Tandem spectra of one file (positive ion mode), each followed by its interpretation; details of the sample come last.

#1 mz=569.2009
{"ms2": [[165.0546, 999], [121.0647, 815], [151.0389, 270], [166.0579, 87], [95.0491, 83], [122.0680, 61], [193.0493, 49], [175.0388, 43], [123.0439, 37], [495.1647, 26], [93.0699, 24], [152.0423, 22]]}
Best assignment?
Tentative composition C30H33O11+. Confidence 0.82. Retention 212 s.
Peak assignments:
- 95.0491: C6H7O+
- 121.0647: C8H9O+
- 151.0389: C8H7O3+
- 165.0546: C9H9O3+
- 175.0388: C10H7O3+
- 193.0493: C10H9O4+

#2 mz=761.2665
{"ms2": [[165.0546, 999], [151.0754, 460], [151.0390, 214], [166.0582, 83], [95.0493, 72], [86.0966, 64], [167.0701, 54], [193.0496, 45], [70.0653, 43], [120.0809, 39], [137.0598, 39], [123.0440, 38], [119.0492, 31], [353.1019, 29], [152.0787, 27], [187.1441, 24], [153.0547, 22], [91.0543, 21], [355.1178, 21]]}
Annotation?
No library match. No formula scored well. Low-mass fragments fit 95.0493 C6H7O+, 86.0966 C5H12N+. Retention 213 s.

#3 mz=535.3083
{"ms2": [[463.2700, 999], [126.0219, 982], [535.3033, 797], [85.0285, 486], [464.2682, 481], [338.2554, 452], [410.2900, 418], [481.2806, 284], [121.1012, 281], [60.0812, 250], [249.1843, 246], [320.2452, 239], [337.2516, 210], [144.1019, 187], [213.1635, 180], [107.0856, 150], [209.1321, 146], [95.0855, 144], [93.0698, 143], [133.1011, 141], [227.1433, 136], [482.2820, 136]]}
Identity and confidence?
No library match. No formula scored well. Low-mass fragments fit 133.1011 C10H13+, 121.1012 C9H13+, 107.0856 C8H11+, 95.0855 C7H11+, 93.0698 C7H9+, 85.0285 C4H5O2+, 60.0812 C3H10N+. Commonly read as 85.0285 (the acylcarnitine marker), though other structures fit. Retention 214 s.

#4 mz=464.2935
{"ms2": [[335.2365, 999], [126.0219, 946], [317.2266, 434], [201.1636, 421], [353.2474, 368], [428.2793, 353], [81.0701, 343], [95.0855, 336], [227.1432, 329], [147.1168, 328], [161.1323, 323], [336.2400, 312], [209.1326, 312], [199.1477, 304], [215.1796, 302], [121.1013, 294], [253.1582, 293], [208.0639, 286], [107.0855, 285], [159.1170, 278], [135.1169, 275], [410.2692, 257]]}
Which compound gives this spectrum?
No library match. Tentative formulas, best first: C25H42N3O3S+, score 0.35. Low-mass fragments fit 161.1323 C12H17+, 159.1170 C12H15+, 147.1168 C11H15+, 135.1169 C10H15+, 121.1013 C9H13+, 107.0855 C8H11+, 95.0855 C7H11+, 81.0701 C6H9+. Retention 215 s.

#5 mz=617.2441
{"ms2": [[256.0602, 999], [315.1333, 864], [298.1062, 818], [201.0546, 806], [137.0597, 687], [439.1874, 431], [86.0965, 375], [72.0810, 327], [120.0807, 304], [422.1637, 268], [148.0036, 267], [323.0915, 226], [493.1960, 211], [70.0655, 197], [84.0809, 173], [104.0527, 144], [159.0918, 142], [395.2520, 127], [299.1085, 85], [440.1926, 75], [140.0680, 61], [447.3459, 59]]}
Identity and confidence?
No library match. No formula scored well. Low-mass fragments fit 159.0918 C10H11N2+, 120.0807 C8H10N+, 86.0965 C5H12N+, 84.0809 C5H10N+, 72.0810 C4H10N+, 70.0655 C4H8N+. Commonly read as 120.0807 (phenylalanine immonium), 86.0965 (leucine or isoleucine immonium), 84.0809 (lysine or pipecolate immonium), though other structures fit. Retention 215 s.

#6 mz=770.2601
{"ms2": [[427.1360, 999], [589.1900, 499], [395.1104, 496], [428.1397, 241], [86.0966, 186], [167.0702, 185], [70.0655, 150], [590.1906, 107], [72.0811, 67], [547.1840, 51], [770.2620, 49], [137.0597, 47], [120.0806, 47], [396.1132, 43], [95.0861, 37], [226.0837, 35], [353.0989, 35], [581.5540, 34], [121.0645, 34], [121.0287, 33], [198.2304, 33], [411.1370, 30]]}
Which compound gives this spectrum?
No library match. No formula scored well. Low-mass fragments fit 86.0966 C5H12N+, 72.0811 C4H10N+, 70.0655 C4H8N+. Commonly read as 86.0966 (leucine or isoleucine immonium), 70.0655 (proline immonium), though other structures fit. Retention 216 s.

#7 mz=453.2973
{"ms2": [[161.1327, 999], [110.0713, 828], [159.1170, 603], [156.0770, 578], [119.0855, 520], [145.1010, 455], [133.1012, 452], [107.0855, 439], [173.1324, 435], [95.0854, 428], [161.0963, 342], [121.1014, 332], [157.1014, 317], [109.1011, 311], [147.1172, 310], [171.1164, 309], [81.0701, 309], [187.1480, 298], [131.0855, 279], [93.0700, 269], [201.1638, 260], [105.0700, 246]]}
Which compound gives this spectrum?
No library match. No formula scored well. Low-mass fragments fit 173.1324 C13H17+, 171.1164 C13H15+, 161.1327 C12H17+, 159.1170 C12H15+, 157.1014 C12H13+, 147.1172 C11H15+, 145.1010 C11H13+, 133.1012 C10H13+, 131.0855 C10H11+, 121.1014 C9H13+, 119.0855 C9H11+, 109.1011 C8H13+, 107.0855 C8H11+, 105.0700 C8H9+, 95.0854 C7H11+, 93.0700 C7H9+, 81.0701 C6H9+. Retention 217 s.

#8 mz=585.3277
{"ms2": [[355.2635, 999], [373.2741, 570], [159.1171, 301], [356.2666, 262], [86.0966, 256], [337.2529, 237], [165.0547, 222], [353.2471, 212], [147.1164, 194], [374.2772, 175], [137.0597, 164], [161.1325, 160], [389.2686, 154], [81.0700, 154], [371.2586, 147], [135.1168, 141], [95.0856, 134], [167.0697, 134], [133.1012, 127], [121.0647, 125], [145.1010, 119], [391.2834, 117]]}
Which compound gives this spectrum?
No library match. No formula scored well. Low-mass fragments fit 161.1325 C12H17+, 159.1171 C12H15+, 147.1164 C11H15+, 145.1010 C11H13+, 135.1168 C10H15+, 133.1012 C10H13+, 95.0856 C7H11+, 86.0966 C5H12N+, 81.0700 C6H9+. Commonly read as 86.0966 (leucine or isoleucine immonium), though other structures fit. Retention 217 s.

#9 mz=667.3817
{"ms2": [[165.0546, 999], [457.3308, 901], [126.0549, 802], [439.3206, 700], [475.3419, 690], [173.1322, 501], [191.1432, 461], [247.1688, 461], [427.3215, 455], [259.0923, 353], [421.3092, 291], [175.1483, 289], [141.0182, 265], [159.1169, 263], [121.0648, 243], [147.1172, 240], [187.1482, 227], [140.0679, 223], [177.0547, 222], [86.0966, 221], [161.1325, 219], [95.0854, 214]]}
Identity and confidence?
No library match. No formula scored well. Low-mass fragments fit 173.1322 C13H17+, 161.1325 C12H17+, 159.1169 C12H15+, 147.1172 C11H15+, 95.0854 C7H11+, 86.0966 C5H12N+. Commonly read as 86.0966 (leucine or isoleucine immonium), though other structures fit. Retention 218 s.

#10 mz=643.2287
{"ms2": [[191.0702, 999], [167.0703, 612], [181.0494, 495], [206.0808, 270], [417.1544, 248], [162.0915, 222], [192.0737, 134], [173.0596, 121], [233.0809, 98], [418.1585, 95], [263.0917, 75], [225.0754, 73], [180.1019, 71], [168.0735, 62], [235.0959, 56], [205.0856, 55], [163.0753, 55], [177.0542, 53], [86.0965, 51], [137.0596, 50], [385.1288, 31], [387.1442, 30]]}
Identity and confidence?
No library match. Tentative formulas, best first: C35H35N2O10+, score 0.09. Low-mass fragments fit 86.0965 C5H12N+. Retention 220 s.

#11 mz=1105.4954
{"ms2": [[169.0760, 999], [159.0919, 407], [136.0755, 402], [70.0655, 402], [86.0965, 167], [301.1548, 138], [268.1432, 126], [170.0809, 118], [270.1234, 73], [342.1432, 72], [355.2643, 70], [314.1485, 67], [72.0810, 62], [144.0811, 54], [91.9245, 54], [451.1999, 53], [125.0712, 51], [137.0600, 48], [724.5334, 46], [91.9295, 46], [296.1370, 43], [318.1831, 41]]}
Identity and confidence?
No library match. No formula scored well. Low-mass fragments fit 159.0919 C10H11N2+, 144.0811 C10H10N+, 125.0712 C6H9N2O+, 86.0965 C5H12N+, 72.0810 C4H10N+, 70.0655 C4H8N+. Commonly read as 159.0919 (tryptophan immonium), 86.0965 (leucine or isoleucine immonium), 70.0655 (proline immonium), though other structures fit. Retention 221 s.

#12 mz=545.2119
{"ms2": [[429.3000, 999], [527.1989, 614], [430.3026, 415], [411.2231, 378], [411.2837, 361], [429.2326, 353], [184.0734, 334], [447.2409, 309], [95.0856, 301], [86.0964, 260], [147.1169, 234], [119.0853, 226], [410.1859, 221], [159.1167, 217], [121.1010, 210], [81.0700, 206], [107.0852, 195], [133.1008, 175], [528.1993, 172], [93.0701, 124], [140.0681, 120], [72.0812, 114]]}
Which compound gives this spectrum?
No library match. No formula scored well. Low-mass fragments fit 159.1167 C12H15+, 147.1169 C11H15+, 133.1008 C10H13+, 121.1010 C9H13+, 119.0853 C9H11+, 107.0852 C8H11+, 95.0856 C7H11+, 93.0701 C7H9+, 86.0964 C5H12N+, 81.0700 C6H9+, 72.0812 C4H10N+. Retention 224 s.

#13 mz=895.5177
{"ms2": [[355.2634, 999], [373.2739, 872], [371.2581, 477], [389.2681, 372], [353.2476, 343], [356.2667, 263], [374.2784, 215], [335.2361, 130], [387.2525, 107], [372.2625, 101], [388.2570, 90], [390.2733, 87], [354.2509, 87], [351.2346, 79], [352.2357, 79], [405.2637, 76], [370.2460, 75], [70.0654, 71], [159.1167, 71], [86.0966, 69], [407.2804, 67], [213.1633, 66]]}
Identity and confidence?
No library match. No formula scored well. Low-mass fragments fit 159.1167 C12H15+, 86.0966 C5H12N+, 70.0654 C4H8N+. Retention 226 s.

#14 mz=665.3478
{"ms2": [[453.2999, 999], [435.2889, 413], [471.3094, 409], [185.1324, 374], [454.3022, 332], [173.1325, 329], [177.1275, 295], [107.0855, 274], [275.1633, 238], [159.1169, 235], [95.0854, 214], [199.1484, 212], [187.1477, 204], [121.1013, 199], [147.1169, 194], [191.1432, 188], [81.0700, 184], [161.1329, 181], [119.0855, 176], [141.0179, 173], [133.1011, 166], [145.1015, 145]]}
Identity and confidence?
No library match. Tentative formulas, best first: C30H53N2O14+, score 0.32. Low-mass fragments fit 173.1325 C13H17+, 161.1329 C12H17+, 159.1169 C12H15+, 147.1169 C11H15+, 145.1015 C11H13+, 133.1011 C10H13+, 121.1013 C9H13+, 119.0855 C9H11+, 107.0855 C8H11+, 95.0854 C7H11+, 81.0700 C6H9+. Retention 226 s.

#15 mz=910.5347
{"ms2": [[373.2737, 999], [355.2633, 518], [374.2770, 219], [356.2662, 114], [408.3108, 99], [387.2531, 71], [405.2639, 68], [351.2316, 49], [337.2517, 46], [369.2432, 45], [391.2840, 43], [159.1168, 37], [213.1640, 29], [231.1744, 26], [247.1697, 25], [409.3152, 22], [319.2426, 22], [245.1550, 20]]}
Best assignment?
Tentative composition C44H80NO18+. This ion alone may not settle the call. Confidence 0.70. Retention 227 s.
Peak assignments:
- 337.2517: C24H33O+
- 351.2316: C24H31O2+
- 355.2633: C24H35O2+
- 369.2432: C24H33O3+
- 373.2737: C24H37O3+
- 387.2531: C24H35O4+
- 391.2840: C24H39O4+
- 405.2639: C24H37O5+
- 408.3108: C24H42NO4+

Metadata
Species: Mus musculus
MS platform: Q Exactive
Study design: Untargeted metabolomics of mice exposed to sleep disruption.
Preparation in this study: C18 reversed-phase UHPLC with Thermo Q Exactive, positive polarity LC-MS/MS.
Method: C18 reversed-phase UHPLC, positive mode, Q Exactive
Strain: C57BL/6N
Treatment: sleep disruption (group not specified)
Data set: ONR MouseStudy
